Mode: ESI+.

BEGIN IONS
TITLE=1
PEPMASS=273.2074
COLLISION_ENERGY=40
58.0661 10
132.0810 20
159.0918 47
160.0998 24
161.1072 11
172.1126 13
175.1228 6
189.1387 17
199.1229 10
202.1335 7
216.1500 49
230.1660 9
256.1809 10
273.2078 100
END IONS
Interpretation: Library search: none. Formula: undetermined. Mass differences fit NH3 to 256.1809. Fragments with one fitting formula: 172.1126 C12H14N+, 132.0810 C9H10N+. It comes off at 15.1 min.

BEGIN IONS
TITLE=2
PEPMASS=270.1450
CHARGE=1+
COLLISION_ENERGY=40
58.0661 96 C3H8N+
72.0817 46 C4H10N+
83.0499 89 C5H7O+
96.0450 56 C5H6NO+
97.0654 64 C6H9O+
98.0971 43 C6H12N+
113.1078 100 C6H13N2+
116.1074 53 C6H14NO+
138.0915 53 C8H12NO+
153.1024 87 C8H13N2O+
167.1180 53 C9H15N2O+
195.1492 57
210.1598 76
252.2072 62
END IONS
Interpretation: Ion formula probably C12H20N3O4+. The call may need more than this one scan. (p = 0.65) The spectrum may be mixed. It comes off at 15.1 min.

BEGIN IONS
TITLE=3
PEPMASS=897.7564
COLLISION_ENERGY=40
67.0552 65 C5H7+
69.0708 14 C5H9+
79.0550 21 C6H7+
81.0707 63 C6H9+
83.0863 8 C6H11+
91.0549 15 C7H7+
93.0706 20 C7H9+
95.0862 43 C7H11+
105.0704 8 C8H9+
107.0861 10 C8H11+
109.1017 15 C8H13+
121.1016 9 C9H13+
599.5039 49 C37H68NaO4+
600.5075 100
END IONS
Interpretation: Ion formula probably C55H102NaO7+. This ion alone may not settle the call. (p = 0.85) The spectrum may be mixed. It comes off at 15.4 min.

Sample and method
Species: Mus musculus
Mass spectrometer: Thermo Q Exactive Plus Orbitrap
Time: 8 weeks post-surgery
Material: heart
Treatment: sham surgery (control)
Genotype: Fgf21 floxed control (wild type)
Method: positive ion mode, reversed phase C18
Run details: sample source: Heart
Study: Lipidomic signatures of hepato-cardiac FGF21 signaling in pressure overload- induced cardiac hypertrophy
